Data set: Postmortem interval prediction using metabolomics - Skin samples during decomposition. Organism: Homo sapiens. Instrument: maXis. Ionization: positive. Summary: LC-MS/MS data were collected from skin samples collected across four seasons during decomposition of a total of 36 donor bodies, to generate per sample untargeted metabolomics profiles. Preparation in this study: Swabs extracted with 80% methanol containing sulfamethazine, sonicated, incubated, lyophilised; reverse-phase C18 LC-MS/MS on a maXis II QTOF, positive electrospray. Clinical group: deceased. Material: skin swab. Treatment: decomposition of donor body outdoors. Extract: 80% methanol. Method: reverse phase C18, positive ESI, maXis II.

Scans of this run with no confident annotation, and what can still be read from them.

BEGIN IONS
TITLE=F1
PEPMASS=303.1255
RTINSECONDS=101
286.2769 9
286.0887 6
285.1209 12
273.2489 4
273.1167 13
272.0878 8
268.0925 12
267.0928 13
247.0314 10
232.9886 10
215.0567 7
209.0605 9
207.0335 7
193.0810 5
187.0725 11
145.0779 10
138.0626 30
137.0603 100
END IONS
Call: Ranked ion formulas (unconfirmed): C15H19N4OS+ (score 0.12, explains 56%). Losses from the precursor: CH2O to 273.1167.

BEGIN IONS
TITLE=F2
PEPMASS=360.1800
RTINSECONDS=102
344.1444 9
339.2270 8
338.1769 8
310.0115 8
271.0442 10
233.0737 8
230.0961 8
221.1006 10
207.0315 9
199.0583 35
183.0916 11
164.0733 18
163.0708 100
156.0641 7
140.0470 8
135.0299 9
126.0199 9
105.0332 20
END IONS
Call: Ion formula probably C20H26NO5+. This scan alone may not settle the call. Some main peaks are unassigned, so the spectrum may be mixed.

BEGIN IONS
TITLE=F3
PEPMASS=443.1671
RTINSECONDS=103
368.1304 7
337.1260 13
301.1172 10
283.1677 9
274.0780 9
255.0695 11
247.0856 10
235.1073 7 C15H16NaO+
234.0810 12
233.0793 100
233.0202 7
218.1273 15
212.0889 8
207.0922 8
205.0447 9
189.0165 7
149.0613 9 C9H9O2+
105.0357 12
END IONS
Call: Ion formula C22H28NaO8+; adduct and structure open. This scan alone may not settle the call.

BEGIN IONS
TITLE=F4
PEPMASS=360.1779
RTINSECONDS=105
341.2101 6
335.2051 10
314.1498 8
313.0453 7
241.1152 9
227.1047 10 C15H15O2+
214.9277 10
199.0592 20 C9H11O5+
199.0322 8
165.0829 6
164.0838 14
164.0403 8
163.0756 100 C10H11O2+
163.0400 8 C9H7O3+
141.0884 8
106.0240 7
105.0308 14
89.9095 6
END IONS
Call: Tentatively Di(propylene glycol) dibenzoate, CC(COCC(C)OC(=O)c1ccccc1)OC(=O)c1ccccc1 (C20H22O5, [M+NH4]+). This scan alone may not settle the call.
Ranked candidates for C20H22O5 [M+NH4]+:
  0.56 Di(propylene glycol) dibenzoate, CC(COCC(C)OC(=O)c1ccccc1)OC(=O)c1ccccc1
  0.09 3-(3-benzoyloxypropoxy)propyl benzoate, O=C(OCCCOCCCOC(=O)c1ccccc1)c1ccccc1
  0.09 2-(2-benzoyloxypropoxy)propyl benzoate, CC(COC(=O)c1ccccc1)OCC(C)OC(=O)c1ccccc1
  0.26 something else

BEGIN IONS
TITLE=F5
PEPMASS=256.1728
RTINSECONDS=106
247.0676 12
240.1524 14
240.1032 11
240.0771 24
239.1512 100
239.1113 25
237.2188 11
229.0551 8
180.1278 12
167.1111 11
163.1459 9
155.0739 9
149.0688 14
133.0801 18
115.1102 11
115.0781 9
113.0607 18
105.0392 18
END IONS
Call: Ion formula probably C10H26NO6+. This scan alone may not settle the call. Some main peaks are unassigned, so the spectrum may be mixed.

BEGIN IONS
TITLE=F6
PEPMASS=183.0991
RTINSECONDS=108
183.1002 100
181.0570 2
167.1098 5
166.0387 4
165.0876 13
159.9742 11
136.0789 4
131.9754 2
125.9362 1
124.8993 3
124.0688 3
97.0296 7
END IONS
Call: Ion formula probably C10H15O3+. This scan alone may not settle the call.

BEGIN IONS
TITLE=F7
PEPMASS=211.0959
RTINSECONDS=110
195.0987 6
193.1542 7
177.1172 7
171.0825 3
169.0546 8
167.0415 5
150.0644 25
150.0368 9
149.0599 100 C9H9O2+ (piece *CCOC(=O)c1ccccc1)
149.0030 8
105.0350 50 C7H5O+ benzoyl
105.0179 12 C3H5O4+
99.0333 6
END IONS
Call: [M+H]+ of C11H14O4, probably 2-(2-Hydroxyethoxy)ethyl benzoate, O=C(OCCOCCO)c1ccccc1. Class: Benzene and substituted derivatives. This scan alone may not settle the call.
Ranked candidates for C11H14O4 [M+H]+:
  0.76 2-(2-Hydroxyethoxy)ethyl benzoate, O=C(OCCOCCO)c1ccccc1
  0.24 something else

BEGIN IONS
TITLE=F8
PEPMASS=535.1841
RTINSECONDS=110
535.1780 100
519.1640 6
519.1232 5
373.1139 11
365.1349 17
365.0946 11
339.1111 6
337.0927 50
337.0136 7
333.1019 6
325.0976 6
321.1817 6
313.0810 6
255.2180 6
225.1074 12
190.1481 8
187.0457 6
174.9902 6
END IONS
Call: Ranked ion formulas (unconfirmed): C24H31N4O8S+ (score 0.09, explains 96%).

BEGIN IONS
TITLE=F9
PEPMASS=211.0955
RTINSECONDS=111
195.1006 13
193.1294 3
177.1644 3
177.0985 4
150.0641 4
149.0589 100 C9H9O2+ (piece *CCOC(=O)c1ccccc1)
148.9842 3
121.1017 3
109.0657 4 C7H9O+
105.0363 26
105.0147 9
104.9778 5
END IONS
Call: [M+H]+ of C11H14O4, probably 2-(2-Hydroxyethoxy)ethyl benzoate, O=C(OCCOCCO)c1ccccc1. Class: Benzene and substituted derivatives. This scan alone may not settle the call.
Ranked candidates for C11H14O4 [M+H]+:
  0.76 2-(2-Hydroxyethoxy)ethyl benzoate, O=C(OCCOCCO)c1ccccc1
  0.24 something else

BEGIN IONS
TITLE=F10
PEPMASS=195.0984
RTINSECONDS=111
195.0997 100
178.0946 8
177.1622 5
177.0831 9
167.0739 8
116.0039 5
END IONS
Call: Ion formula C9H16NaO3+; adduct and structure open. Another ion of the same compound would help confirm this.

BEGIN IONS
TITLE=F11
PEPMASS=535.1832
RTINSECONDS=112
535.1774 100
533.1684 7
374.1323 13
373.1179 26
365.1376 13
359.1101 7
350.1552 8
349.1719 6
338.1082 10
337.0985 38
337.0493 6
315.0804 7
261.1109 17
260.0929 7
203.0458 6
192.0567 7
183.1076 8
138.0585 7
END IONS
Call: Ranked ion formulas (unconfirmed): C24H31N4O8S+ (score 0.08, explains 100%).

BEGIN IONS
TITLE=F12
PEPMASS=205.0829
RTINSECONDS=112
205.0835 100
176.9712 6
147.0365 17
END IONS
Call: Ion formula C10H14NaO3+; adduct and structure open. Another ion of the same compound would help confirm this.

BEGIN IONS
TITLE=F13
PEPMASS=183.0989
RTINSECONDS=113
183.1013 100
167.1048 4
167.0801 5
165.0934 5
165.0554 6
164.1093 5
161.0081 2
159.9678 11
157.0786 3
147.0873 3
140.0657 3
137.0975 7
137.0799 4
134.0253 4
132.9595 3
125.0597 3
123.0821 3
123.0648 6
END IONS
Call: Ion formula C10H15O3+; adduct and structure open. This scan alone may not settle the call.

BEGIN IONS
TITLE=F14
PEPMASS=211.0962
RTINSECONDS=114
211.0993 15
195.1062 5
193.1301 6
193.0922 6
169.0626 8
150.0577 6
150.0431 5
149.0590 100 C9H9O2+ (piece *CCOC(=O)c1ccccc1)
123.0496 9
111.0853 8
107.0394 8
105.0318 48 C7H5O+ benzoyl
85.0756 6
END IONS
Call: [M+H]+ of C11H14O4, probably 2-(2-Hydroxyethoxy)ethyl benzoate, O=C(OCCOCCO)c1ccccc1. Class: Benzene and substituted derivatives. This scan alone may not settle the call.
Ranked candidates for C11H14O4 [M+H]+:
  0.77 2-(2-Hydroxyethoxy)ethyl benzoate, O=C(OCCOCCO)c1ccccc1
  0.23 something else

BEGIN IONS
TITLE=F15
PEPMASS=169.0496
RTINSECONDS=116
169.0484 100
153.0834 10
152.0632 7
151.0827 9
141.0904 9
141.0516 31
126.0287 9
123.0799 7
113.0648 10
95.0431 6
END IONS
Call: Ion formula C8H9O4+; adduct and structure open. This scan alone may not settle the call.

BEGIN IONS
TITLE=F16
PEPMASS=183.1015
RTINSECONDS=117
183.1004 100 C10H15O3+ precursor
166.0913 3
165.0924 23 C10H13O2+ (loss of H2O)
165.0700 8
165.0341 2
156.1081 2
155.1061 10 C9H15O2+ (loss of CO)
147.0700 3
137.0989 3
137.0832 4
126.0488 3
125.0593 11 C7H9O2+ (loss of C3H6O)
123.0839 5
119.0869 4 C9H11+ (loss of CH2O2 + H2O)
109.1035 4
99.0442 14 C5H7O2+ (loss of C5H8O)
97.0691 2
95.0756 3
END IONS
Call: Likely formula C10H14O3 ([M+H]+, ion C10H15O3+).

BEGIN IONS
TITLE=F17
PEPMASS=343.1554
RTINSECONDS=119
341.1388 5
341.0629 3
283.0520 4
261.0617 3
196.0942 3
183.0793 4
164.0790 12
163.0761 100 C10H11O2+
162.9895 5
157.0791 4
105.0321 17 C7H5O+
END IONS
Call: Tentatively Di(propylene glycol) dibenzoate, CC(COCC(C)OC(=O)c1ccccc1)OC(=O)c1ccccc1 (C20H22O5, [M+H]+). This scan alone may not settle the call.
Ranked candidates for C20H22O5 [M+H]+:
  0.61 Di(propylene glycol) dibenzoate, CC(COCC(C)OC(=O)c1ccccc1)OC(=O)c1ccccc1
  0.09 3-(3-benzoyloxypropoxy)propyl benzoate, O=C(OCCCOCCCOC(=O)c1ccccc1)c1ccccc1
  0.06 2-(2-benzoyloxypropoxy)propyl benzoate, CC(COC(=O)c1ccccc1)OCC(C)OC(=O)c1ccccc1
  0.24 something else

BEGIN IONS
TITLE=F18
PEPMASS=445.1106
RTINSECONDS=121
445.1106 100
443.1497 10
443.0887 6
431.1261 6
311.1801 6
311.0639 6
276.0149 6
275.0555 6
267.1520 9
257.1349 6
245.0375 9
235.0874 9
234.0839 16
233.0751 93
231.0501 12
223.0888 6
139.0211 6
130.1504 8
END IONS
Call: Ion formula probably C20H22NaO10+. Another ion of the same compound would help confirm this.

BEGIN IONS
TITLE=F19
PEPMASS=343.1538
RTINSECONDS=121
301.0675 3
267.2585 4
263.1117 3
259.1679 3
232.9920 3
185.0832 3
181.0324 4
164.0801 16
163.0758 100 C10H11O2+
163.0440 10
163.0219 3
111.1160 3
105.0275 12
END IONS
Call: Likely Di(propylene glycol) dibenzoate, CC(COCC(C)OC(=O)c1ccccc1)OC(=O)c1ccccc1 or a close isomer (C20H22O5, [M+H]+). This scan alone may not settle the call.
Ranked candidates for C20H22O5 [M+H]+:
  0.35 Di(propylene glycol) dibenzoate, CC(COCC(C)OC(=O)c1ccccc1)OC(=O)c1ccccc1
  0.03 2-(2-benzoyloxypropoxy)propyl benzoate, CC(COC(=O)c1ccccc1)OCC(C)OC(=O)c1ccccc1
  0.62 something else

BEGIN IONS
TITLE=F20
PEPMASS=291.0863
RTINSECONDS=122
291.0864 100 C15H15O6+ precursor
289.1489 5
273.0760 5 C15H13O5+ (loss of H2O)
249.0750 5 C13H13O5+ (loss of C2H2O)
207.0622 17
205.0842 4
189.0489 3
179.0689 4 C10H11O3+
169.0480 6 C8H9O4+
165.0500 32
163.0313 6
159.0483 4
148.0469 4
147.0456 8 C9H7O2+
140.0438 5
139.0393 98 C7H7O3+
123.0442 56 C7H7O2+
123.0172 4
END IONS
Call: [M+H]+ of C15H14O6, probably epicatechin, Oc1cc(O)c2c(c1)OC(c1ccc(O)c(O)c1)C(O)C2. Class: Flavonoids.
Ranked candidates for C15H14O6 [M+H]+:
  0.80 epicatechin, Oc1cc(O)c2c(c1)OC(c1ccc(O)c(O)c1)C(O)C2
  0.20 something else

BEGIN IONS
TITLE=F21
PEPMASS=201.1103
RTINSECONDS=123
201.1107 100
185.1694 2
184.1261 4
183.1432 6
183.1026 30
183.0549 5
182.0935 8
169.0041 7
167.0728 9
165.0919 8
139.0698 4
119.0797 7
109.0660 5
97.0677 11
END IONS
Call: Ion formula probably C10H17O4+. This scan alone may not settle the call.

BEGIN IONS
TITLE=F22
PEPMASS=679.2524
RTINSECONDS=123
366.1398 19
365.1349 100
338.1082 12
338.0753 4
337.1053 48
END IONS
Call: Ranked ion formulas (unconfirmed): C33H43O15+ (score 0.11, explains 84%).

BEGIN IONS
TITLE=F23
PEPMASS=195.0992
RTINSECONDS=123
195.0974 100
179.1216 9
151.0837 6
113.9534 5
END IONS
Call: Ion formula probably C9H16NaO3+. Another ion of the same compound would help confirm this.

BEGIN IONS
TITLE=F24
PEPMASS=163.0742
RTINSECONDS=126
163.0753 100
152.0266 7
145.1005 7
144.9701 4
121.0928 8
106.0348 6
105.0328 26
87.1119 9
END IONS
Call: Ion formula probably C10H11O2+.

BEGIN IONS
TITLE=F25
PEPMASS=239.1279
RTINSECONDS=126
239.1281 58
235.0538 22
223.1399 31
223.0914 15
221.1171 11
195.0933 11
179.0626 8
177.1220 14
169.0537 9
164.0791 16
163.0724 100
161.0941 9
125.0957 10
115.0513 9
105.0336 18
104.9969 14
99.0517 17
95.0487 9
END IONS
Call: Likely formula C13H18O4 ([M+H]+, ion C13H19O4+). Some main peaks are unassigned, so the spectrum may be mixed.
